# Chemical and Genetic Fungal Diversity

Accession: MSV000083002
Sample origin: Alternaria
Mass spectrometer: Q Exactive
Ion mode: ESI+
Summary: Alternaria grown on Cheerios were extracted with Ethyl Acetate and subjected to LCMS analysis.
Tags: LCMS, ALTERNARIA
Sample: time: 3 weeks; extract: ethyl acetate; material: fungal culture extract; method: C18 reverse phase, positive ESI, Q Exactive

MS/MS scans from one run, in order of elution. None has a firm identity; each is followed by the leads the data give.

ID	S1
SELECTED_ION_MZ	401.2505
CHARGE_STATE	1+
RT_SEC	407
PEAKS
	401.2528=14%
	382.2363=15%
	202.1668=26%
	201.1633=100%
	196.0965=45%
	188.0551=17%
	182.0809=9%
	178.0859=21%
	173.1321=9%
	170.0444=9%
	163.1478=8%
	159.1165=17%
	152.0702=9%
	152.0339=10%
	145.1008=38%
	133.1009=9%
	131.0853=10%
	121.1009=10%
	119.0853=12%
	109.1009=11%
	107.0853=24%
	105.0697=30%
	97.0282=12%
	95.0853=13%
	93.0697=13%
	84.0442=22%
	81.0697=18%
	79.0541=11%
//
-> Tentatively Altersetin, CC=CC=CC1C=CC2CC(C)CCC2C1(C)C(O)=C1C(=O)NC(C(C)O)C1=O or a related isomer (C24H33NO4, [M+H]+). The selected precursor is its M+1 isotope peak.

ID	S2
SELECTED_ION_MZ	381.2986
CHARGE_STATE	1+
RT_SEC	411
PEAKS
	381.2990=100% (C23H41O4+ precursor)
	351.1729=13%
	340.1912=13%
	338.2108=13%
	322.2733=23%
	314.1737=15%
	302.1737=8%
	265.2520=19% (C18H33O+ (C5H8O3 lost))
	247.2414=8% (C18H31+ (C5H10O4 lost))
	239.1783=11%
	149.1321=10% (C11H17+)
	135.1164=24% (C10H15+)
	123.1165=11% (C9H15+)
	121.1009=29%
	111.1165=11% (C8H15+)
	109.1009=34% (C8H13+)
	107.0853=14% (C8H11+)
	97.1009=31% (C7H13+)
	95.0853=57% (C7H11+)
	93.0697=16% (C7H9+)
	83.0853=45% (C6H11+)
	81.0697=55% (C6H9+)
	79.0541=11% (C6H7+)
	71.0854=10% (C5H11+)
	69.0698=46% (C5H9+)
	67.0542=29% (C5H7+)
	57.0700=17% (C4H9+)
	55.0544=21% (C4H7+)
//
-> Best ion formula, uncertain: C23H41O4+.

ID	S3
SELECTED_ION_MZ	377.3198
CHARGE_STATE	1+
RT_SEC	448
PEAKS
	377.3187=100% (C28H41+ precursor)
	359.2572=23%
	267.2098=10% (C20H27+ (C8H14 lost))
	225.1633=10% (C17H21+ (C11H20 lost))
	203.1790=68% (C15H23+ (C13H18 lost))
	187.0960=29%
	171.1165=12% (C13H15+)
	161.1320=11% (C12H17+)
	159.1164=40% (C12H15+)
	157.1008=43% (C12H13+)
	155.0699=50%
	147.1165=19% (C11H15+)
	133.1008=14% (C10H13+)
	131.0700=13%
	127.0751=83%
	121.1009=17%
	119.0852=14% (C9H11+)
	109.1010=24% (C8H13+)
	107.0853=13% (C8H11+)
	95.0853=18% (C7H11+)
	95.0489=26%
	93.0697=10% (C7H9+)
	89.0596=10%
	83.0853=16% (C6H11+)
	81.0697=19% (C6H9+)
	71.0490=13%
	69.0698=49% (C5H9+)
	57.0700=14% (C4H9+)
//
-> Best ion formula, uncertain: C28H41+. A better scan would help confirm this.
Ranked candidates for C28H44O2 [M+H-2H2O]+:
- 5,6-Epoxyergosterol, CC(C)C(C)C=CC(C)C1CCC2C3=CC4OC45CC(O)CCC5(C)C3CCC21C (15%)
- CC(C)C(C)C=CC(C)C1CCC2C3=CCC4(O)CC(O)CCC4(C)C3=CCC21C (in silico) (3%)
- CC(C)C(C)C=CC(C)C1CCC2C3=CC(O)C4=CC(O)CCC4(C)C3CCC21C (in silico) (3%)
- other (79%)

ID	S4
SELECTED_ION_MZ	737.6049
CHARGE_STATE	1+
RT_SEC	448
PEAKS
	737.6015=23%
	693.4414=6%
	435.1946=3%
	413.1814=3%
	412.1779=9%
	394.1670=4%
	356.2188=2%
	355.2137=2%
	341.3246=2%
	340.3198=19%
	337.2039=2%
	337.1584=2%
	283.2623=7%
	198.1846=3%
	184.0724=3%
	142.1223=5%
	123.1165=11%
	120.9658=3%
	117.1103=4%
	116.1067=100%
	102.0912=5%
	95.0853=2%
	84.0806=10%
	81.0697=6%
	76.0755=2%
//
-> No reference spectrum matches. No confident formula. By mass alone: 142.1223 C8H16NO+, 123.1165 C9H15+, 116.1067 C6H14NO+, 102.0912 C5H12NO+, 84.0806 C5H10N+, 81.0697 C6H9+.

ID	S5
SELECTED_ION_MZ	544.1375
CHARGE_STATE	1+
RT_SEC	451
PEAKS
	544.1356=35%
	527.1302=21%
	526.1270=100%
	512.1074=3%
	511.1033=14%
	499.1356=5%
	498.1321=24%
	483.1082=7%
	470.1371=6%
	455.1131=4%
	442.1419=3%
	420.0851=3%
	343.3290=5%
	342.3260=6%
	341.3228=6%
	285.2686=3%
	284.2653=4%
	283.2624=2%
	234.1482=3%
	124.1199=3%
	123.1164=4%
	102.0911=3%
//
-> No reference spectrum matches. Formula candidates: C33H22NO7+ (score 0.87, explains 62%). Under C33H22NO7+: main product ions: 526.1270 C33H20NO6+, 498.1321 C32H20NO5+, 470.1371 C31H20NO4+. Mass differences fit H2O to 526.1270, CH2O2 to 498.1321.

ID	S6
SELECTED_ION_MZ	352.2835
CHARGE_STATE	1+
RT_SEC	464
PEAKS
	352.2832=15% (C21H38NO3+ precursor)
	335.2935=11%
	307.2809=13%
	306.2782=100% (C20H36NO+ (CH2O2 lost))
	263.2365=5% (C18H31O+ (C3H7NO2 lost))
	261.2210=4%
	245.2256=5% (C18H29+ (C3H9NO3 lost))
	161.1321=5% (C12H17+ (C9H21NO3 lost))
	137.1322=4% (C10H17+)
	135.1166=5% (C10H15+)
	133.1009=4% (C10H13+)
	123.1165=8% (C9H15+)
	121.1009=7%
	109.1009=16% (C8H13+)
	107.0853=5% (C8H11+)
	98.0598=5% (C5H8NO+)
	97.1010=6% (C7H13+)
	95.0853=25% (C7H11+)
	93.0697=5% (C7H9+)
	90.0548=62% (C3H8NO2+)
	83.0853=8% (C6H11+)
	81.0697=25% (C6H9+)
	73.0282=14% (C3H5O2+)
	72.0443=28% (C3H6NO+)
	69.0698=8% (C5H9+)
	67.0542=14% (C5H7+)
	57.0701=4% (C4H9+)
	55.0544=4%
//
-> A weak lead: FA 18:2 amide of alanine, C21H37NO3, [M+H]+.

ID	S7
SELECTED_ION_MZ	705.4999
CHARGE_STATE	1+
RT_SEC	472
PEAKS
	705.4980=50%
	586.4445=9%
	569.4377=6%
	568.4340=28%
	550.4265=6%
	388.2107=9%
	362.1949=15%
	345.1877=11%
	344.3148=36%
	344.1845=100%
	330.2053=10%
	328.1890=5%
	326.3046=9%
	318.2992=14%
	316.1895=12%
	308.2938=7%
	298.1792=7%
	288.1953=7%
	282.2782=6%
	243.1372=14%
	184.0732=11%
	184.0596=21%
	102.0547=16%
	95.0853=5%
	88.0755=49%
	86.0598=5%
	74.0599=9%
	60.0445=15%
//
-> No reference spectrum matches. No confident formula. By mass alone: 102.0547 C4H8NO2+, 88.0755 C4H10NO+, 86.0598 C4H8NO+, 74.0599 C3H8NO+, 60.0445 C2H6NO+.

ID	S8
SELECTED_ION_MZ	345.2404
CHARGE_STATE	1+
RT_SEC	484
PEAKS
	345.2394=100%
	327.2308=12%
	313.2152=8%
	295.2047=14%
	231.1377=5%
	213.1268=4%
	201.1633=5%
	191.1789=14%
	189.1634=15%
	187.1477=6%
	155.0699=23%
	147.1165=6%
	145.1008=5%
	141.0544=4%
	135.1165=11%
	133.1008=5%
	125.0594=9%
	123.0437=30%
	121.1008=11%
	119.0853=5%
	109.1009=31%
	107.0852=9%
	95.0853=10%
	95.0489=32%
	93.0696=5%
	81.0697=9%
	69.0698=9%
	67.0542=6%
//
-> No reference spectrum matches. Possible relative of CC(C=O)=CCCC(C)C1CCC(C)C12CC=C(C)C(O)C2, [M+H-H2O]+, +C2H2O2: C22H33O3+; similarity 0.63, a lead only. Formula candidates: C22H33O3+ (score 0.90, explains 100%). Under C22H33O3+: peaks explained: 327.2308 C22H31O2+, 313.2152 C21H29O2+, 295.2047 C21H27O+, 231.1377 C15H19O2+, 213.1268 C15H17O+, 201.1633 C15H21+, 191.1789 C14H23+, 189.1634 C14H21+, 187.1477 C14H19+, 155.0699 C8H11O3+, 147.1165 C11H15+, 145.1008 C11H13+, 141.0544 C7H9O3+, 135.1165 C10H15+, 133.1008 C10H13+, 125.0594 C7H9O2+, 123.0437 C7H7O2+, 119.0853 C9H11+, 109.1009 C8H13+, 107.0852 C8H11+, 95.0853 C7H11+, 95.0489 C6H7O+, 93.0696 C7H9+, 81.0697 C6H9+, 69.0698 C5H9+, 67.0542 C5H7+. Mass differences fit H2O to 327.2308, CH4O to 313.2152.

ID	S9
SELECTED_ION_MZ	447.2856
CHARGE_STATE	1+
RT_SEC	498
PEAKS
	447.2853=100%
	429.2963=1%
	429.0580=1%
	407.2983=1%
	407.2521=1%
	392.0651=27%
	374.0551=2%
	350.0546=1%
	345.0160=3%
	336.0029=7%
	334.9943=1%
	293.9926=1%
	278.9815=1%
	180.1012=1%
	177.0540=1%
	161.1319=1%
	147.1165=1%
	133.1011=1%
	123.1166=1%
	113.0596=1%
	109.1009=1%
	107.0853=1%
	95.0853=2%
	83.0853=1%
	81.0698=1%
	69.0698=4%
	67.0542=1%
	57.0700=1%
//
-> Best ion formula, uncertain: C28H40NaO3+. This ion alone may not settle the call.

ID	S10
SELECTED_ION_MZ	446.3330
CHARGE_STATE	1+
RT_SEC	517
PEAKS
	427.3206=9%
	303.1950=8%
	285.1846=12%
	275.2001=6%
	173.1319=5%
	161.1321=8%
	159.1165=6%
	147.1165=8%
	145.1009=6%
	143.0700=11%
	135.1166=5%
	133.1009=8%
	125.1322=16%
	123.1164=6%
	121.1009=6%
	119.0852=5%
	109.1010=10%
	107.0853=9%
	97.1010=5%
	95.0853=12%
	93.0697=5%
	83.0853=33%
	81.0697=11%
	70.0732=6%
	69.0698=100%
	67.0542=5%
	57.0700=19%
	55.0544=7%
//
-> Likely formula C28H44O4 ([M+H]+, ion C28H45O4+). The selected precursor is its M+1 isotope peak.

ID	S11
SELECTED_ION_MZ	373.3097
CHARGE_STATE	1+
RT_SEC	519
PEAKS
	373.3074=21% (C25H41O2+ precursor)
	355.2988=12% (C25H39O+ (H2O lost))
	337.2881=21% (C25H37+ (2 H2O lost))
	229.1946=27% (C17H25+ (C8H16O2 lost))
	217.1946=18% (C16H25+ (C9H16O2 lost))
	203.1791=10% (C15H23+ (C10H18O2 lost))
	197.0999=21%
	196.0965=100%
	178.0859=42%
	177.1634=20% (C13H21+ (C12H20O2 lost))
	175.1478=15% (C13H19+ (C12H22O2 lost))
	163.1477=12% (C12H19+)
	161.1321=35% (C12H17+)
	156.0652=15%
	152.0703=18%
	149.1322=18% (C11H17+)
	149.0958=11% (C10H13O+)
	135.1165=14% (C10H15+)
	123.1166=15% (C9H15+)
	121.1009=18%
	121.0282=13% (C7H5O2+)
	119.0853=13% (C9H11+)
	109.1010=14% (C8H13+)
	107.0853=20% (C8H11+)
	105.0697=12% (C8H9+)
	95.0854=21% (C7H11+)
	84.0443=21%
	81.0698=19% (C6H9+)
//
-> Best ion formula, uncertain: C25H41O2+. A better scan would help confirm this.

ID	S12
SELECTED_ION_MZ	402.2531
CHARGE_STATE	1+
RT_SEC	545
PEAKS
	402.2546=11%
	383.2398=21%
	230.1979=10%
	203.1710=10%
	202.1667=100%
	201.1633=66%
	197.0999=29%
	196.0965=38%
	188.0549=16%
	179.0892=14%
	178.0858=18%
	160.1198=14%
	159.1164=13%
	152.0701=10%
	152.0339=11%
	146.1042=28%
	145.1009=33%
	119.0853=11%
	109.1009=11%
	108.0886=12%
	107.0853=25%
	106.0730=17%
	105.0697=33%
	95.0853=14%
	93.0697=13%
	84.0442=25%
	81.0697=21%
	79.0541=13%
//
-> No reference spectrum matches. No confident formula. By mass alone: 159.1164 C12H15+, 152.0701 C8H10NO2+, 145.1009 C11H13+, 119.0853 C9H11+, 109.1009 C8H13+, 107.0853 C8H11+, 105.0697 C8H9+, 95.0853 C7H11+, 93.0697 C7H9+, 84.0442 C4H6NO+, 81.0697 C6H9+, 79.0541 C6H7+. Commonly read as 84.0442 (glutamate or glutamine fragment), though other structures fit.

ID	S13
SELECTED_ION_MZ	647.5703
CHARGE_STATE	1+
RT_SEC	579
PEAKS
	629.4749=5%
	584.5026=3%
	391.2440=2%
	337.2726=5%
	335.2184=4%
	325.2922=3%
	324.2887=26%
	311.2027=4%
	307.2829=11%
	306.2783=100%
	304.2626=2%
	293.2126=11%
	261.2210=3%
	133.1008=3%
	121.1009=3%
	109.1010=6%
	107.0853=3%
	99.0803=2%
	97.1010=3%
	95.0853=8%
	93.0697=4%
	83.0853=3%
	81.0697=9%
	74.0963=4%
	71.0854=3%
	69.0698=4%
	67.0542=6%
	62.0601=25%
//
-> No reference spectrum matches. Formula candidates: C40H75N2O4+ (score 0.42, explains 80%). By mass alone: 109.1010 C8H13+, 95.0853 C7H11+, 81.0697 C6H9+, 67.0542 C5H7+, 62.0601 C2H8NO+.

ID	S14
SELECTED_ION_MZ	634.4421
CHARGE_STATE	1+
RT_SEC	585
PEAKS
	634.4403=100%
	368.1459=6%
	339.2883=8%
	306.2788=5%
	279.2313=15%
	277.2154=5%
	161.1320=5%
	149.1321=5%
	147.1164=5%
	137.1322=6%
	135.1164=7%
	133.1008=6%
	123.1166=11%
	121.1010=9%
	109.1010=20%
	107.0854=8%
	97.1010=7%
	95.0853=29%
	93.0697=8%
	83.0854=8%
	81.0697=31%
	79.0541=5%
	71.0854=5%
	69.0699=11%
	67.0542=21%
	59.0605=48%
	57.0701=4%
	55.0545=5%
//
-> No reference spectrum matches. Formula candidates: C35H60N3O7+ (score 0.08, explains 97%). By mass alone: 161.1320 C12H17+, 149.1321 C11H17+, 147.1164 C11H15+, 137.1322 C10H17+, 135.1164 C10H15+, 133.1008 C10H13+, 123.1166 C9H15+, 109.1010 C8H13+, 107.0854 C8H11+, 97.1010 C7H13+, 95.0853 C7H11+, 93.0697 C7H9+, 83.0854 C6H11+, 81.0697 C6H9+, 79.0541 C6H7+, 71.0854 C5H11+, 69.0699 C5H9+, 67.0542 C5H7+, 59.0605 C2H7N2+, 57.0701 C4H9+, 55.0545 C4H7+.

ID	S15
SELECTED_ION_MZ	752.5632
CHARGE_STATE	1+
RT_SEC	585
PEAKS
	572.5015=18% (C37H66NO3+ (C6H12O6 lost))
	554.4914=38% (C37H64NO2+ (C6H14O7 lost))
	536.4816=11%
	280.2628=63% (C18H34NO+)
	275.2347=26%
	274.2523=41% (C19H32N+)
	257.2258=65% (C19H29+)
	173.1320=15% (C13H17+)
	159.1164=20% (C12H15+)
	147.1164=11% (C11H15+)
	145.1009=27% (C11H13+)
	133.1008=16% (C10H13+)
	131.0853=21% (C10H11+)
	123.1165=17% (C9H15+)
	119.0852=17% (C9H11+)
	109.1010=29% (C8H13+)
	107.0853=13% (C8H11+)
	105.0697=20% (C8H9+)
	97.1010=15% (C7H13+)
	95.0853=60% (C7H11+)
	93.0697=15% (C7H9+)
	83.0853=17% (C6H11+)
	81.0697=100% (C6H9+)
	79.0541=13% (C6H7+)
	69.0698=14% (C5H9+)
	67.0542=23% (C5H7+)
	60.0445=16% (C2H6NO+)
	57.0701=11% (C4H9+)
//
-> Likely the lipid HexCer 37:4;O3 (C43H77NO9, [M+H]+).

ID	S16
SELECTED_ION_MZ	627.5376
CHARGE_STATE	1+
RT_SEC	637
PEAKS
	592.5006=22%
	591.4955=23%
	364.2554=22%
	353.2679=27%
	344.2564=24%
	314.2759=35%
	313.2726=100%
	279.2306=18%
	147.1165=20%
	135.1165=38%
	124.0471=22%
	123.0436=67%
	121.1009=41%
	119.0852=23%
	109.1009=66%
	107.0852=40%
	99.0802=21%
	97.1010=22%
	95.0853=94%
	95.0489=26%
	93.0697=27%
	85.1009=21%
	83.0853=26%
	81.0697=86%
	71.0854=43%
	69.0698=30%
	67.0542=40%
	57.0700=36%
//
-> Ion formula C37H72NO6+; adduct and structure open. Class: Glycerolipids. The selected precursor is its M+1 isotope peak.

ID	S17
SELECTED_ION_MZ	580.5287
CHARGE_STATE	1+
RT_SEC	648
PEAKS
	562.5187=3%
	324.2867=12%
	306.2777=7% (C20H36NO+)
	300.2894=14% (C18H38NO2+)
	298.2732=4%
	283.2835=3%
	282.2783=100% (C18H36NO+)
	280.2627=9% (C18H34NO+)
	263.2563=10%
	262.2522=85% (C18H32N+)
	250.2513=11% (C17H32N+)
	198.1853=13% (C12H24NO+)
	194.1173=3%
	184.1698=11% (C11H22NO+)
	135.1164=3%
	135.0918=3%
	121.1010=6%
	107.0854=3%
	97.1010=3%
	95.0854=7% (C7H11+)
	94.0650=7% (C6H8N+)
	93.0698=3%
	83.0854=8% (C6H11+)
	81.0698=11% (C6H9+)
	69.0699=7% (C5H9+)
	67.0541=5% (C5H7+)
	62.0601=36% (C2H8NO+)
	57.0701=4%
//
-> Likely formula C36H69NO4 ([M+H]+, ion C36H70NO4+).

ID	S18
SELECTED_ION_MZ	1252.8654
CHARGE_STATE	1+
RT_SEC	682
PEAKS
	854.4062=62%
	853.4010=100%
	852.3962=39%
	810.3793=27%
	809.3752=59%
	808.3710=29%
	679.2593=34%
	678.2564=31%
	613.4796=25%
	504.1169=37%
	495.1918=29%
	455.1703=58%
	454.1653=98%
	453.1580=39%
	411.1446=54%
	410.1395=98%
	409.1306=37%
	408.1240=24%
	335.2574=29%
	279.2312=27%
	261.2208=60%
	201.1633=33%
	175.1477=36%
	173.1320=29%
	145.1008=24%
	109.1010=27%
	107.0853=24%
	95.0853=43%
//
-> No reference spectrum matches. No confident formula. By mass alone: 173.1320 C13H17+, 145.1008 C11H13+, 109.1010 C8H13+, 107.0853 C8H11+, 95.0853 C7H11+.

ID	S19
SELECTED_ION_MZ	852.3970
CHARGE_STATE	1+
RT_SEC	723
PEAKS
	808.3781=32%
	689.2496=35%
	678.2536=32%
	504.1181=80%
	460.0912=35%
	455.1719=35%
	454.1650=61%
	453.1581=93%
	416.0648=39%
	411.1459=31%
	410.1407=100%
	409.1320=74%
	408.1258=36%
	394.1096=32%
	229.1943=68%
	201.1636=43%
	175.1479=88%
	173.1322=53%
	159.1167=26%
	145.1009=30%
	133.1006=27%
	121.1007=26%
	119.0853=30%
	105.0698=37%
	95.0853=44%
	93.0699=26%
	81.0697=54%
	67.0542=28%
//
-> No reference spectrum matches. No confident formula. By mass alone: 173.1322 C13H17+, 159.1167 C12H15+, 145.1009 C11H13+, 133.1006 C10H13+, 119.0853 C9H11+, 105.0698 C8H9+, 95.0853 C7H11+, 93.0699 C7H9+, 81.0697 C6H9+, 67.0542 C5H7+.

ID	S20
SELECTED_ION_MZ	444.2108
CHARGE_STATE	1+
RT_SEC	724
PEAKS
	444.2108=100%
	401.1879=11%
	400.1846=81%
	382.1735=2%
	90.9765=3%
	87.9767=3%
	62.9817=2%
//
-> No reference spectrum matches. Formula candidates: C19H36NNaO7P+ (score 0.22, explains 58%).

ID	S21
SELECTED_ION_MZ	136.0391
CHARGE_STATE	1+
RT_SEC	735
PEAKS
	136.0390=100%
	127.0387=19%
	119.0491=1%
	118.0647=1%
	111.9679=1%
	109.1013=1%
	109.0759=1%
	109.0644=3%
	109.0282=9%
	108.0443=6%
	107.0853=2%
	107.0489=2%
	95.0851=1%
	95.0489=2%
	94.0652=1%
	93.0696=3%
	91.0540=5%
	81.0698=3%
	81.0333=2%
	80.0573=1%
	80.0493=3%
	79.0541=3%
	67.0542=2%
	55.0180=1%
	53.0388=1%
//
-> Ion formula C7H6NO2+; adduct and structure open.
